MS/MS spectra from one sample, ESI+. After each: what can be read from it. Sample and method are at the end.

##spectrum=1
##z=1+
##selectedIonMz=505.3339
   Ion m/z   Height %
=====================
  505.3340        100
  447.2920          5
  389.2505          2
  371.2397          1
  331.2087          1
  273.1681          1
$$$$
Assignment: [M+Na]+ of C24H50O9; best candidate, uncertain: PPG (8), CC(O)COC(C)COC(C)COC(C)COC(C)COC(C)COC(C)COC(C)CO. This ion alone may not settle the call. Retention 6.2 min.
Annotated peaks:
331.2087: C15H32NaO6+
371.2397: C18H36NaO6+
389.2505: C18H38NaO7+
447.2920: C21H44NaO8+
505.3340: C24H50NaO9+ precursor

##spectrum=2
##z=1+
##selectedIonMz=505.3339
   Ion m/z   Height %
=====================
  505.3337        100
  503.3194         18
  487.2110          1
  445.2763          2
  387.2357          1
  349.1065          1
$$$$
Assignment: Tentative composition C24H50NaO9+. This ion alone may not settle the call. Retention 6.4 min.

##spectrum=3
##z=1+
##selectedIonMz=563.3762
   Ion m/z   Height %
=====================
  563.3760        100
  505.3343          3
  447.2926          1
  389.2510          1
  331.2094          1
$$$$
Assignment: Tentative composition C29H55O10+. A better scan would help confirm this. Retention 6.8 min.
Possible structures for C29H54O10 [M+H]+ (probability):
CC1(COCC(CO)(COCC2(C)COC(C)(C)OC2)COCC2(C)COC(C)(C)OC2)COC(C)(C)OC1 (0.24)
other (0.76)
Annotated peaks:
331.2094: C17H31O6+
389.2510: C20H37O7+
447.2926: C23H43O8+
505.3343: C26H49O9+
563.3760: C29H55O10+ precursor

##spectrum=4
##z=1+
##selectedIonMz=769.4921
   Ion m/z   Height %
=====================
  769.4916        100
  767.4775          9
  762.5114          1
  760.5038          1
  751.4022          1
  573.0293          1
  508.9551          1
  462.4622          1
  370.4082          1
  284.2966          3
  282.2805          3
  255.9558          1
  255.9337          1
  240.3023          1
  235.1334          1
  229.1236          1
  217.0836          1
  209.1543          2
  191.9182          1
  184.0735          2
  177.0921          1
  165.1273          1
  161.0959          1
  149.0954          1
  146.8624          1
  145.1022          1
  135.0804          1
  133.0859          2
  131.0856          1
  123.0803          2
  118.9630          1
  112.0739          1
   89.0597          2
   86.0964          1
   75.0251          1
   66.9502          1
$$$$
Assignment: Low-mass fragments fit 165.1273 C11H17O+, 135.0804 C9H11O+, 133.0859 C6H13O3+, 131.0856 C10H11+, 123.0803 C8H11O+, 89.0597 C4H9O2+, 86.0964 C5H12N+. Commonly read as 133.0859 (polyethylene glycol unit), 89.0597 (polyethylene glycol unit), though other structures fit. Retention 6.6 min.

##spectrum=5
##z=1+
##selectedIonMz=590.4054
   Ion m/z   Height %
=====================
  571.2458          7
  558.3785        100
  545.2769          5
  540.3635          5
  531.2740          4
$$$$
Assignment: Mass differences fit CH4O to 558.3785. Formula candidates: C34H56NO7+ (score 0.12, explains 38%). Retention 6.0 min.

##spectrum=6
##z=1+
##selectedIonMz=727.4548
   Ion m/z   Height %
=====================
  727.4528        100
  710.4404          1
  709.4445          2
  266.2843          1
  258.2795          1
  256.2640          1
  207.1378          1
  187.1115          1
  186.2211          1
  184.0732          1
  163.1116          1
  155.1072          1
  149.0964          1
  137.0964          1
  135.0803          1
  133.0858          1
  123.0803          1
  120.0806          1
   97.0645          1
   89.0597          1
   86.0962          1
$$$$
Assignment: C41H63N2O9+; most likely C41H62N2O9 as [M+H]+. No structure assigned. A better scan would help confirm this. Retention 5.9 min.
Annotated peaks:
86.0962: C5H12N+
97.0645: C6H9O+
120.0806: C8H10N+
123.0803: C8H11O+
135.0803: C9H11O+
137.0964: C9H13O+
149.0964: C10H13O+
155.1072: C9H15O2+
163.1116: C11H15O+
184.0732: C9H12O4+•
186.2211: C12H28N+
187.1115: C13H15O+
207.1378: C13H19O2+
256.2640: C16H34NO+
258.2795: C16H36NO+
266.2843: C18H36N+
709.4445: C41H61N2O8+
727.4528: C41H63N2O9+ precursor

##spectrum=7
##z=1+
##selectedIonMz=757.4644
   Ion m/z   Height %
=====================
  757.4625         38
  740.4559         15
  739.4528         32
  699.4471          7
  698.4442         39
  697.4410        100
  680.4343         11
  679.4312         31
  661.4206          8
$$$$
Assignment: Mass differences fit H2O to 739.4528, C2H4O2 to 697.4410. Retention 6.3 min.

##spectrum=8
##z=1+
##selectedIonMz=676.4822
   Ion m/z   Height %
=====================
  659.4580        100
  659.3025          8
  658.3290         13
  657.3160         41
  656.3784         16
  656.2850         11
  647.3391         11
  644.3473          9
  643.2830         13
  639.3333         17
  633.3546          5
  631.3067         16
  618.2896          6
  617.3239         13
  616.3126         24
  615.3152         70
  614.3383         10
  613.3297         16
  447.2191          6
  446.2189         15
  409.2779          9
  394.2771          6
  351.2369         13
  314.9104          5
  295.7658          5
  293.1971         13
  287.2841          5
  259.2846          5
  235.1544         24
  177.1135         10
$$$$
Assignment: Tentative composition C32H70NO13+. A better scan would help confirm this. Some main peaks are unassigned, so the spectrum may be mixed. Retention 6.5 min.

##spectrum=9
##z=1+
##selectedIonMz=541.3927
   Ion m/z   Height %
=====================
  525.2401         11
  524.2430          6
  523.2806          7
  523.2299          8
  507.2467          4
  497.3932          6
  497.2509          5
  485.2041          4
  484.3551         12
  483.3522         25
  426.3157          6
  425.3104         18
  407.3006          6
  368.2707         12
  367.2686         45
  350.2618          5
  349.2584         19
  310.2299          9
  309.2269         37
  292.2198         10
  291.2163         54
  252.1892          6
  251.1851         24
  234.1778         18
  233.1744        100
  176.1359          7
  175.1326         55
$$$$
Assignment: [M+H]+ of C27H56O10, probably PPG (9), CC(O)COC(C)COC(C)COC(C)COC(C)COC(C)COC(C)COC(C)COC(C)CO. Retention 6.8 min.
Possible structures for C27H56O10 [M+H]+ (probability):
PPG (9), CC(O)COC(C)COC(C)COC(C)COC(C)COC(C)COC(C)COC(C)COC(C)CO (0.71)
other (0.29)
Annotated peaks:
175.1326: C9H19O3+
233.1744: C12H25O4+
251.1851: C12H27O5+
291.2163: C15H31O5+
309.2269: C15H33O6+
349.2584: C18H37O6+
367.2686: C18H39O7+
407.3006: C21H43O7+
425.3104: C21H45O8+
483.3522: C24H51O9+

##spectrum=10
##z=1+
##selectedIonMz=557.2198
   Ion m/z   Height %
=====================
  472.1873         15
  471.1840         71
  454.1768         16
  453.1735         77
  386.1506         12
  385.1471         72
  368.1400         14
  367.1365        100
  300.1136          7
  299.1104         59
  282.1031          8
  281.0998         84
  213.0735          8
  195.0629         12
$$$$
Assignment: [M+Na]+ of C24H38O13, probably CC(O)CC(=O)OC(C)CC(=O)OC(C)CC(=O)OC(C)CC(=O)OC(C)CC(=O)OC(C)CC(=O)O. Likely class: Carboxylic acids and derivatives. Retention 6.3 min.
Possible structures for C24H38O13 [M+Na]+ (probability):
CC(O)CC(=O)OC(C)CC(=O)OC(C)CC(=O)OC(C)CC(=O)OC(C)CC(=O)OC(C)CC(=O)O (0.78)
other (0.22)
Annotated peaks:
195.0629: C8H12NaO4+
213.0735: C8H14NaO5+
281.0998: C12H18NaO6+
299.1104: C12H20NaO7+

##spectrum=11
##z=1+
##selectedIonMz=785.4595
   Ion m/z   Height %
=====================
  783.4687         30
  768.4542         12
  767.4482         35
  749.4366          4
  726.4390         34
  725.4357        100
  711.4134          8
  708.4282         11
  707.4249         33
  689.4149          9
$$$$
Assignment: Mass differences fit H2O to 767.4482, C2H4O2 to 725.4357. Retention 6.1 min.

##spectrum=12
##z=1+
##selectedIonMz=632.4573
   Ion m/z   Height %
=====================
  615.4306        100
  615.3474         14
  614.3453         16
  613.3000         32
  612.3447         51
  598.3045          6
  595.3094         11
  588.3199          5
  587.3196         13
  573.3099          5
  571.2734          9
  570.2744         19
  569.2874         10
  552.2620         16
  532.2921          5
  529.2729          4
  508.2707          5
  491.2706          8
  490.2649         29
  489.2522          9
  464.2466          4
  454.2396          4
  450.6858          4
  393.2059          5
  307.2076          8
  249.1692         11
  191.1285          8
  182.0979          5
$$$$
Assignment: Tentative composition C30H66NO12+. A better scan would help confirm this. Some main peaks are unassigned, so the spectrum may be mixed. Retention 6.4 min.

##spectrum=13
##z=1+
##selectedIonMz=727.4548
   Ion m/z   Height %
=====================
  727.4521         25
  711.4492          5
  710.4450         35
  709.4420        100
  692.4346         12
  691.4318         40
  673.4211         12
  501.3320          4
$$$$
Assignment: C41H63N2O9+; most likely C41H62N2O9 as [M+H]+. No structure assigned. Retention 5.9 min.
Annotated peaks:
501.3320: C29H45N2O5+
673.4211: C41H57N2O6+
691.4318: C41H59N2O7+
709.4420: C41H61N2O8+
727.4521: C41H63N2O9+ precursor

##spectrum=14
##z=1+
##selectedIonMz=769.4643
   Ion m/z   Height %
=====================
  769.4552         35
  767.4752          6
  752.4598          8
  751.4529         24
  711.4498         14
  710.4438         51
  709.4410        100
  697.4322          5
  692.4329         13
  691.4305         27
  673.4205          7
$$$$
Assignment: Mass differences fit H2O to 751.4529, C2H4O2 to 709.4410. Retention 6.0 min.

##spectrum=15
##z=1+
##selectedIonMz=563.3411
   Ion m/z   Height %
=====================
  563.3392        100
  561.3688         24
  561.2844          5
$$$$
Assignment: Tentative composition C26H52NaO11+. A better scan would help confirm this. Retention 6.4 min.

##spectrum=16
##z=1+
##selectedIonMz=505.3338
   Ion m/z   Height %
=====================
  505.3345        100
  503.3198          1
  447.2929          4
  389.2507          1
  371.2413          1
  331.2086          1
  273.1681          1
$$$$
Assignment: [M+Na]+ of C24H50O9; best candidate, uncertain: PPG (8), CC(O)COC(C)COC(C)COC(C)COC(C)COC(C)COC(C)COC(C)CO. This ion alone may not settle the call. Retention 6.3 min.
Annotated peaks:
331.2086: C15H32NaO6+
371.2413: C18H36NaO6+
389.2507: C18H38NaO7+
505.3345: C24H50NaO9+ precursor

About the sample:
MS platform: LTQ Orbitrap Elite
Method: HCD 25 fragmentation
Run type: blank
Study: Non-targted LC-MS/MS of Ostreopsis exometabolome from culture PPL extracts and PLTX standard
